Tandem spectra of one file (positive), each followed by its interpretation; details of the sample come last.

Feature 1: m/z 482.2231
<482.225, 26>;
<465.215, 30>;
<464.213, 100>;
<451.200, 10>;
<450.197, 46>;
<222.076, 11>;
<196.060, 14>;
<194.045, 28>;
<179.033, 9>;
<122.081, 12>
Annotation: Losses from the precursor: H2O to 464.213, CH4O to 450.197. Formula: undetermined. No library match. Elutes at 123 s.

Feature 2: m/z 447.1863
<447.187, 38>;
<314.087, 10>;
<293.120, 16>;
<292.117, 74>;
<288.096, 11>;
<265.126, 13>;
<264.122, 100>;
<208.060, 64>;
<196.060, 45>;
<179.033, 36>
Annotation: Formula candidates: C21H27N4O7+ (score 0.65, explains 83%). The first would be C21H26N4O7 as [M+H]+. Assuming C21H27N4O7+: peaks explained: 292.117 C15H18NO5+, 288.096 C14H14N3O4+, 264.122 C14H18NO4+, 208.060 C10H10NO4+, 196.060 C9H10NO4+, 179.033 C9H7O4+. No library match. Elutes at 130 s.

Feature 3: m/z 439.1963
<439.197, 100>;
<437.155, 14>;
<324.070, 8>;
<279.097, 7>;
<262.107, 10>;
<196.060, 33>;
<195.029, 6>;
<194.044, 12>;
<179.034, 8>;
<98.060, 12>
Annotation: Ion formula probably C23H27N4O5+. Elutes at 154 s.
Peak formulas, by exact mass: 439.197 precursor; 279.097 C13H15N2O5+; 262.107 C14H16NO4+; 196.060 C9H10NO4+; 194.044 C9H8NO4+; 98.060 C5H8NO+

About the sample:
Source given for the study: culture-fungus
Mass spectrometer: maXis
Material: fungal culture extract on rice medium
Medium: rice
Method: maXis QTOF LC-MS
Title: Deep Sea Marine Fungus VLC Fractions
